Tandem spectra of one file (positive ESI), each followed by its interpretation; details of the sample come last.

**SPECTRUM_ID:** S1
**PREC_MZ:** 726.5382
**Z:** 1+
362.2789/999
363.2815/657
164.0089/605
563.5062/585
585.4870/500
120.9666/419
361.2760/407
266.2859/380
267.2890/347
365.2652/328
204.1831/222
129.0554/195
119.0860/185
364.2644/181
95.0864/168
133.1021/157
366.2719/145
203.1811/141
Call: Best ion formula, uncertain: C41H75NO7P+. The selected precursor is its M+2 isotope peak. tR 20.3 min.

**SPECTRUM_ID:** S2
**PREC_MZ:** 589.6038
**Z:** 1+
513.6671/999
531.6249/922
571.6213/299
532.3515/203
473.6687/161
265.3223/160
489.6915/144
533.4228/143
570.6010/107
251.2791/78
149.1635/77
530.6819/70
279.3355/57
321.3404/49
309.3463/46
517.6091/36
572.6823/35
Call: Reads as inorganic or metal-containing ion. tR 19.9 min.

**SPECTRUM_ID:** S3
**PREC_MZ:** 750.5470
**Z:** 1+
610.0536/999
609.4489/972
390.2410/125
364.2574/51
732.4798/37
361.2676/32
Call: Ion formula C43H77NO7P+; adduct and structure open. This scan alone may not settle the call. tR 20.2 min.

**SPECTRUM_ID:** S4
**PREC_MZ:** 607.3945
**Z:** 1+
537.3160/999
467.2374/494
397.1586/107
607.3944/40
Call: Likely formula C38H55O4P ([M+H]+, ion C38H56O4P+). tR 20.1 min.
Peaks: 607.3944 C38H56O4P+ precursor; 537.3160 C33H46O4P+ (loss of C5H10); 467.2374 C28H36O4P+; 397.1586 C23H26O4P+
Ranked candidates for C38H55O4P [M+H]+: CCC(C)(C)c1ccc(OP(=O)(Oc2ccccc2)Oc2ccc(C(C)(C)CC)cc2C(C)(C)CC)c(C(C)(C)CC)c1 (in silico) 10%; CCC(C)(C)c1ccc(OP(=O)(Oc2ccc(C(C)(C)CC)cc2)Oc2ccc(C(C)(C)CC)cc2C(C)(C)CC)cc1 (in silico) 6%; none of these 84%

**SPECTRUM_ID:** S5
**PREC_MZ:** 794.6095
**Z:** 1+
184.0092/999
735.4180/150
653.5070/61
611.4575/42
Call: A weak lead: PC 38:3, C46H86NO8P, [M+H-H2O]+. tR 20.4 min.

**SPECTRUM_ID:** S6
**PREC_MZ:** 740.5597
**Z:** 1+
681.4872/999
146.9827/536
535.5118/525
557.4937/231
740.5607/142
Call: A weak lead: PC O-32:1, C40H80NO7P, [M+Na]+. tR 20.0 min.
Peaks: 740.5607 C40H80NNaO7P+ precursor; 681.4872 C37H71NaO7P+ (loss of C3H9N); 557.4937 C35H66NaO3+; 535.5118 C35H67O3+; 146.9827 C2H5NaO4P+

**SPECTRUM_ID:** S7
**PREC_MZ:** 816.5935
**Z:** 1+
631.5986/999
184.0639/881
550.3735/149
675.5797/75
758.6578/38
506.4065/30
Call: Best ion formula, uncertain: C48H83NO7P+. This scan alone may not settle the call. tR 19.5 min.

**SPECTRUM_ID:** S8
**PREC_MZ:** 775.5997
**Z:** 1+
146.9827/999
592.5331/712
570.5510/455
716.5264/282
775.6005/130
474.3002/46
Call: Ion formula C42H84N2O8P+; adduct and structure open. Likely class: Glycerophospholipids. This scan alone may not settle the call. tR 19.6 min.
Peaks: 775.6005 C42H84N2O8P+ precursor; 716.5264 C39H75NO8P+ (loss of C3H9N); 592.5331 C37H70NO4+; 474.3002 C24H45NO6P+

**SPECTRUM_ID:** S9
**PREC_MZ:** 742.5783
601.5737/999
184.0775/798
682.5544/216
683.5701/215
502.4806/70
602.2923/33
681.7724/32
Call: Best ion formula, uncertain: C42H81NO7P+. tR 20.3 min.
Peaks: 601.5737 C37H78O3P+; 184.0775 C12H10NO+

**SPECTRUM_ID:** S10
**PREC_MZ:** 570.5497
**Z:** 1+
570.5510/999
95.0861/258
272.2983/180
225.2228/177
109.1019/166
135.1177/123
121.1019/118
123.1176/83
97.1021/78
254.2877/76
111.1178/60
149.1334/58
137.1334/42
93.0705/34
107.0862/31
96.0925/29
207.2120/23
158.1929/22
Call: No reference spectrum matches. Formula: undetermined. Small ions: 149.1334 C11H17+, 137.1334 C10H17+, 135.1177 C10H15+, 123.1176 C9H15+, 121.1019 C9H13+, 111.1178 C8H15+, 109.1019 C8H13+, 107.0862 C8H11+, 97.1021 C7H13+, 95.0861 C7H11+, 93.0705 C7H9+. tR 20.0 min.

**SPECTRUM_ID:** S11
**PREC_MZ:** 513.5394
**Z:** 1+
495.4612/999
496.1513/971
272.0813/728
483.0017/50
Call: Reads as inorganic or metal-containing ion. This scan alone may not settle the call. tR 19.8 min.

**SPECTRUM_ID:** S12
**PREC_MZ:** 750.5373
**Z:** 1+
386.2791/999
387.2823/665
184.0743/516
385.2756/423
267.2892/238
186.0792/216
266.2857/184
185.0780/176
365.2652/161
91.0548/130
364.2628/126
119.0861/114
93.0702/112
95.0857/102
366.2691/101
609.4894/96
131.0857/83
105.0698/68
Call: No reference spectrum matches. Formula: undetermined. Small ions: 119.0861 C9H11+, 95.0857 C7H11+, 93.0702 C7H9+, 91.0548 C7H7+. tR 19.8 min.

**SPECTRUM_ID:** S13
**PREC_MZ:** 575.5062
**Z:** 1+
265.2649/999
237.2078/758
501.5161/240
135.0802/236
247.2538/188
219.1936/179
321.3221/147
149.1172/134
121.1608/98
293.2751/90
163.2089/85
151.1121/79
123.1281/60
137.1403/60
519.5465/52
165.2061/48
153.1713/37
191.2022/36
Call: Best ion formula, uncertain: C37H67O4+. This scan alone may not settle the call. Much of the strong signal is not assigned to this ion. tR 19.4 min.

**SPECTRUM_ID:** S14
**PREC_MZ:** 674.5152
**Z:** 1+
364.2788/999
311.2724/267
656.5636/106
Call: Best ion formula, uncertain: C37H73NO7P+. This scan alone may not settle the call. tR 20.4 min.

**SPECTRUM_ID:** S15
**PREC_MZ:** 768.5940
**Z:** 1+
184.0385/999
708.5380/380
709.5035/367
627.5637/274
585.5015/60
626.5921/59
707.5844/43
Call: Best ion formula, uncertain: C44H83NO7P+. This scan alone may not settle the call. tR 20.1 min.
Peaks: 708.5380 C41H75NO6P+ (loss of C3H8O); 627.5637 C41H73NO3+•; 626.5921 C42H76NO2+; 184.0385 C4H11NO5P+

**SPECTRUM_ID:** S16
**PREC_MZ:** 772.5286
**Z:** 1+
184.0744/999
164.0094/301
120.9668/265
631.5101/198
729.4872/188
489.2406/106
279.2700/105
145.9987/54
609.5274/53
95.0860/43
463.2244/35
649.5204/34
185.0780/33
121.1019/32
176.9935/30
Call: Best ion formula, uncertain: C43H76NNaO7P+. Likely class: Glycerophospholipids. tR 20.5 min.
Peaks: 729.4872 C41H71NaO7P+ (loss of C2H5N); 489.2406 C25H39NaO6P+; 279.2700 C19H35O+; 164.0094 C2H8NNaO4P+; 145.9987 C2H6NNaO3P+; 95.0860 C7H11+

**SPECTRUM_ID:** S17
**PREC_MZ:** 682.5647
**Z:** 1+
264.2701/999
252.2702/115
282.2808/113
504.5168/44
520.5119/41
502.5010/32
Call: Probably HexCer 34:1;O2, C40H77NO8, as [M+H-H2O]+. tR 19.2 min.
Peaks: 520.5119 C34H66NO2+; 504.5168 C34H66NO+; 282.2808 C18H36NO+; 264.2701 C18H34N+; 252.2702 C17H34N+

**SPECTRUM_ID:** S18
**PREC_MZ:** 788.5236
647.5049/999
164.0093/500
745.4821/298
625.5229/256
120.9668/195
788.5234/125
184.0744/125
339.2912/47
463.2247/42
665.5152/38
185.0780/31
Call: Best ion formula, uncertain: C43H76NNaO8P+. tR 19.5 min.
Peaks: 788.5234 C43H76NNaO8P+ precursor; 745.4821 C41H71NaO8P+ (loss of C2H5N); 647.5049 C41H68NaO4+; 625.5229 C41H69O4+; 463.2247 C23H37NaO6P+; 339.2912 C21H39O3+; 164.0093 C2H8NNaO4P+

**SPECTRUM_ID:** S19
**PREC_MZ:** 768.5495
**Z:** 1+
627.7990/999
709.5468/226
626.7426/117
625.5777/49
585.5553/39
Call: Best ion formula, uncertain: C43H77NO8P+. The selected precursor is its M+2 isotope peak. tR 19.5 min.

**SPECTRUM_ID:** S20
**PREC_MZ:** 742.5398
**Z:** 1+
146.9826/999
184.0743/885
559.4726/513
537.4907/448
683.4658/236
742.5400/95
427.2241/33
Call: Probably PC 31:0, C39H78NO8P, as [M+Na]+. tR 19.5 min.
Peaks: 742.5400 C39H78NNaO8P+ precursor; 683.4658 C36H69NaO8P+ (loss of C3H9N); 559.4726 C34H64NaO4+; 537.4907 C34H65O4+; 146.9826 C2H5NaO4P+

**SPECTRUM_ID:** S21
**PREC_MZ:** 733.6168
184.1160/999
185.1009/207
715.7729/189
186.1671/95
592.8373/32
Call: Best ion formula, uncertain: C41H84N2O6P+. The selected precursor is its M+2 isotope peak. tR 20.6 min.

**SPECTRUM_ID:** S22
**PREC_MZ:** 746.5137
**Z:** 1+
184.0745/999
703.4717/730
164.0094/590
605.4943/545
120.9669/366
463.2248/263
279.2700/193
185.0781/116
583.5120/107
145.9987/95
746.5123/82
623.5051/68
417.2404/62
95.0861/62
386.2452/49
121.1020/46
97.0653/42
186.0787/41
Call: Best ion formula, uncertain: C41H74NNaO7P+. This scan alone may not settle the call. tR 20.3 min.
Peaks: 746.5123 C41H74NNaO7P+ precursor; 703.4717 C39H69NaO7P+ (loss of C2H5N); 583.5120 C39H67O3+; 463.2248 C23H37NaO6P+; 417.2404 C19H39NaO6P+; 386.2452 C18H38NNaO4P+; 279.2700 C19H35O+; 164.0094 C2H8NNaO4P+; 145.9987 C2H6NNaO3P+; 121.1020 C9H13+; 97.0653 C6H9O+; 95.0861 C7H11+

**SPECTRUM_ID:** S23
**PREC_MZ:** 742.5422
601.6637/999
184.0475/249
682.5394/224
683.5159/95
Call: Best ion formula, uncertain: C41H77NO8P+. This scan alone may not settle the call. Much of the strong signal is not assigned to this ion. tR 20.1 min.

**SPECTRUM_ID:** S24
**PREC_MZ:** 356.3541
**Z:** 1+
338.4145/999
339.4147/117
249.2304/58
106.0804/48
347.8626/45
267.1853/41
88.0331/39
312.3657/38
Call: Ion formula C22H46NO2+; adduct and structure open. This scan alone may not settle the call. Much of the strong signal is not assigned to this ion. tR 20.3 min.

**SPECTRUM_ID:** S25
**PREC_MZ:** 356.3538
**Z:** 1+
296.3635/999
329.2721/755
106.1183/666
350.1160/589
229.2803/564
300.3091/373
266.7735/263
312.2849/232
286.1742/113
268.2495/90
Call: Best ion formula, uncertain: C22H46NO2+. Much of the strong signal is not assigned to this ion. tR 19.3 min.

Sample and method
Sample origin: Homo sapiens
Instrument: LTQ Orbitrap Velos
Sample metadata: time: 48 h; material: cells; treatment: viral protein NSP4 plasmid; strain: HEK293T
Data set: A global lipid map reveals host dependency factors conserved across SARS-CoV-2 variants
